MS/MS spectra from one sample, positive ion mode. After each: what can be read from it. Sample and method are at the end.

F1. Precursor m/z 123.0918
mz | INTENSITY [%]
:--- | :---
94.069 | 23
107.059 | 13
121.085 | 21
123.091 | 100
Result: Ion C7H11N2+, likely [M+H]+ of C7H10N2; structure open. Eluted at 7.9 min.

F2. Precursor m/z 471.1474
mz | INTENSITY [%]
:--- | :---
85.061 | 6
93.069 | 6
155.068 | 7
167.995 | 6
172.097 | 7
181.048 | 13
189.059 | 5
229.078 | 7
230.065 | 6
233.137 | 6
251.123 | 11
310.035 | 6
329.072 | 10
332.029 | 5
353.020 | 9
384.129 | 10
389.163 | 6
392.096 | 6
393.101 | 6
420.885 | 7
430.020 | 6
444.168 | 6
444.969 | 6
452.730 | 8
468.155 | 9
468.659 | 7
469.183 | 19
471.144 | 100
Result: Losses from the precursor: C6H6 to 393.101. Small ions: 172.097 C8H14NO3+. Eluted at 2.1 min.

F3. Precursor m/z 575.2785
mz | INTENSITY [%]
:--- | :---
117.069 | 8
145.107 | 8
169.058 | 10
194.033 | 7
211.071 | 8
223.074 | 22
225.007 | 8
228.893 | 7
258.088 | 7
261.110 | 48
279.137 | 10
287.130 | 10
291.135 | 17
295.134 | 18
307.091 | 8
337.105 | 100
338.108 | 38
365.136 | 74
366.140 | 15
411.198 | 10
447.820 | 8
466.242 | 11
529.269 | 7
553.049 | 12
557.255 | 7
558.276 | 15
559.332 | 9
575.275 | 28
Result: Small ions: 117.069 C9H9+. Eluted at 4.8 min.

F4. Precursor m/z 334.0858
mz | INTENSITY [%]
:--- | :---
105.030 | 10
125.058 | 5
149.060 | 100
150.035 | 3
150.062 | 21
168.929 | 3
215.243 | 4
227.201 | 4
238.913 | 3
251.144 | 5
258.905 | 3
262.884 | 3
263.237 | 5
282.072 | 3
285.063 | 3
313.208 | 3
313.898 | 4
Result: Formula candidates: C15H16N3O4S+ (score 0.35, explains 45%). Eluted at 13.0 min.

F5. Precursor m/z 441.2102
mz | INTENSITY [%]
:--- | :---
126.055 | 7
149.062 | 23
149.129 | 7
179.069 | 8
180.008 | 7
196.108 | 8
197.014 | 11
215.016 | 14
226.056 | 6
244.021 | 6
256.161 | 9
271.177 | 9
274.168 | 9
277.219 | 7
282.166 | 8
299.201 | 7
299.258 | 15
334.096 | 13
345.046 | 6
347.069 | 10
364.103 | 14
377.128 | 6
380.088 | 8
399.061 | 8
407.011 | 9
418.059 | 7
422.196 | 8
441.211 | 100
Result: Ion formula C20H34NaO9+; adduct and structure open. This ion alone may not settle the call. Eluted at 5.3 min.

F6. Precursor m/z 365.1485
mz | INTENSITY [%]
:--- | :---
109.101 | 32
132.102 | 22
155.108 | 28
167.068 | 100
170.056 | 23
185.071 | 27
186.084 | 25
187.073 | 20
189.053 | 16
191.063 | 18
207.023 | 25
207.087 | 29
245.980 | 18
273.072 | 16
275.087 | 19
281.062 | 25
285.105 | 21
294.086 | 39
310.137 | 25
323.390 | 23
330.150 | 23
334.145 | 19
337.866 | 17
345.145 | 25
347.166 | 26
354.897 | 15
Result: Small ions: 170.056 C6H8N3O3+, 132.102 C6H14NO2+, 109.101 C8H13+. Eluted at 2.0 min.

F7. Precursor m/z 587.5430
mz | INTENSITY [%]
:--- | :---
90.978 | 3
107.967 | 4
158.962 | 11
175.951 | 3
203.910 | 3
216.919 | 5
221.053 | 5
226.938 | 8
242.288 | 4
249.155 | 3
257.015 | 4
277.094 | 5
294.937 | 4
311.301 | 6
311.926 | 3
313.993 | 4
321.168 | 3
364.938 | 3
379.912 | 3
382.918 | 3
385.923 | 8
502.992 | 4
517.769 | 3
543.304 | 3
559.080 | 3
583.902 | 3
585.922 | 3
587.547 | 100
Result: Likely inorganic or metal-containing ion. Estimated probability 0.65. Eluted at 10.7 min.

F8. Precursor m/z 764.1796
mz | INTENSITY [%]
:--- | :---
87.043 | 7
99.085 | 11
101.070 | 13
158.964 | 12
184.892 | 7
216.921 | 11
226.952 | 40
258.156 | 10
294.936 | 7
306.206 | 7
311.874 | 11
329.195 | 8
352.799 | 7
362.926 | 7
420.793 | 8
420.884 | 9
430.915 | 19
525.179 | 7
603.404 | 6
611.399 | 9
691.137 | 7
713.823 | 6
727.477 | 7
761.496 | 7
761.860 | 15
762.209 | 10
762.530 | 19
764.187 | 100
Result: Small ions: 101.070 C4H9N2O+, 87.043 C4H7O2+. Eluted at 9.1 min.

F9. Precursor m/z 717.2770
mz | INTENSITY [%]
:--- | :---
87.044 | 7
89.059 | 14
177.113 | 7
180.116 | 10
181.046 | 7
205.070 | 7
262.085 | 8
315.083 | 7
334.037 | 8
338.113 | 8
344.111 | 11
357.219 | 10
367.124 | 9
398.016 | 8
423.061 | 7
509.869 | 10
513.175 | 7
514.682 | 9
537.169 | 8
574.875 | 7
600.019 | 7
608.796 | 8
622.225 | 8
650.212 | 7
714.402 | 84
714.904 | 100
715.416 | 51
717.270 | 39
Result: Small ions: 89.059 C4H9O2+, 87.044 C4H7O2+. Eluted at 3.6 min.

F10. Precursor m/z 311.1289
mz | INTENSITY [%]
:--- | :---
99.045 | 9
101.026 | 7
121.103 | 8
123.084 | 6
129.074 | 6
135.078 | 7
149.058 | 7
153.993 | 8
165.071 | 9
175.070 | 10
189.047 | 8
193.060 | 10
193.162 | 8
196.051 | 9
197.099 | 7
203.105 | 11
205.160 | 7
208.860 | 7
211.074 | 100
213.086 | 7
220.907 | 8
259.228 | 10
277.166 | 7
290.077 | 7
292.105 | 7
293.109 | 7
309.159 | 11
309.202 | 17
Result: Ion formula probably C19H19O4+. A better scan would help confirm this. Estimated probability 0.79. Eluted at 3.8 min.
Annotated peaks: 211.074 C14H11O2+ loss of C5H8O2
Structure candidates for C19H18O4 [M+H]+, most likely first: O=C1CCc2ccc(O)c(c2)-c2cc(ccc2O)CCC(=O)C1 (in silico): 5%; O=C1C=CC(O)Cc2ccc(O)c(c2)-c2cc(ccc2O)CC1: 5%; other: 90%

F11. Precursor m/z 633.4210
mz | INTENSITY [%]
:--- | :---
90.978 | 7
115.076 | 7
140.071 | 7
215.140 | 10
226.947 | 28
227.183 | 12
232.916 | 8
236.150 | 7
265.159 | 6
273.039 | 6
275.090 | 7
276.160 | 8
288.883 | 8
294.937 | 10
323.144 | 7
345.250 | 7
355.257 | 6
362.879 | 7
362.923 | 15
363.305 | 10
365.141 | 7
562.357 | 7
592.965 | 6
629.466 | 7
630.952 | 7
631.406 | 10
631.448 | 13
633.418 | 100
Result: Small ions: 140.071 C7H10NO2+, 115.076 C6H11O2+. Eluted at 7.9 min.

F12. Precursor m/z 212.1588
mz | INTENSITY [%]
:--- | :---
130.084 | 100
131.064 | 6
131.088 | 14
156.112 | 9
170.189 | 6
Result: Unknown. Eluted at 8.6 min.

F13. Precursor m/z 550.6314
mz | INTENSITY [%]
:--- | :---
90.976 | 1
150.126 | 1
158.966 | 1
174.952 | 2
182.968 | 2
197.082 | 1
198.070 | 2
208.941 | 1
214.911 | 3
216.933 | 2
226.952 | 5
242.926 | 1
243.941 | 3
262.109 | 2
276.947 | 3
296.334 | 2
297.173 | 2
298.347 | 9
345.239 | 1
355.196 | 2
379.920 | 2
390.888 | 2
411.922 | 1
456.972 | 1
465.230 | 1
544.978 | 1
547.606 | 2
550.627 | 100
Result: Likely inorganic or metal-containing ion. Estimated probability 0.65. Eluted at 10.9 min.

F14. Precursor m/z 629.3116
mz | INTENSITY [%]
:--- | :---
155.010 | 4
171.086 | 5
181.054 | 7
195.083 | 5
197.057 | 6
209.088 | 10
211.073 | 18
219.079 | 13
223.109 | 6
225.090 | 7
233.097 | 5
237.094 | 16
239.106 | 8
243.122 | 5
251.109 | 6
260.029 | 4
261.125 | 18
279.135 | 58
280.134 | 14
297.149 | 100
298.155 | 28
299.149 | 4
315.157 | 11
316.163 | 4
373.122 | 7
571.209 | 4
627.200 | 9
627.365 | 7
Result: Ion formula C38H45O8+; adduct and structure open. A better scan would help confirm this. Estimated probability 0.93. Eluted at 3.1 min.
Annotated peaks: 219.079 C16H11O+; 225.090 C15H13O2+; 233.097 C17H13O+; 239.106 C16H15O2+; 243.122 C12H19O5+; 297.149 C19H21O3+; 298.155 C19H22O3+•; 299.149 C15H23O6+

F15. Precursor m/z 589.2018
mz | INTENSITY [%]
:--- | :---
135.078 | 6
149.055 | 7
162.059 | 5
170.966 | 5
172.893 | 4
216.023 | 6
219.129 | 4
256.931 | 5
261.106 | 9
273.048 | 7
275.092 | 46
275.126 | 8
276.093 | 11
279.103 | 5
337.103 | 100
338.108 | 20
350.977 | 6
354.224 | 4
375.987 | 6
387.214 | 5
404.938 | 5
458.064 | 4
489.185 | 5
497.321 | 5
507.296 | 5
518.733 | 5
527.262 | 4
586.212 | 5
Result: Formula candidates: C28H33N2O12+ (score 0.10, explains 71%). Eluted at 4.1 min.

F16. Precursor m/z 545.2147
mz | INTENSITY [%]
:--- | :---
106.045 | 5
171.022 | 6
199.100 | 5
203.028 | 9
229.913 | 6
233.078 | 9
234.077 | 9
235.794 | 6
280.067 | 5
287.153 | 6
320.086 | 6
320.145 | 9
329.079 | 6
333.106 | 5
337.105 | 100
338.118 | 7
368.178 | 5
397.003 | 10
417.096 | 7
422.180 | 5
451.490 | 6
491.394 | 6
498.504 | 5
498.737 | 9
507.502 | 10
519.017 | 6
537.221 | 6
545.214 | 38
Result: Unassigned. Eluted at 4.4 min.

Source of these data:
Source: Homo sapiens
Instrument: maXis
Study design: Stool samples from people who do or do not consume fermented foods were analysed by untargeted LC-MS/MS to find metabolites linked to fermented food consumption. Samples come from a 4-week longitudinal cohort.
Material: feces
Dataset: Danone fermentation study
Repository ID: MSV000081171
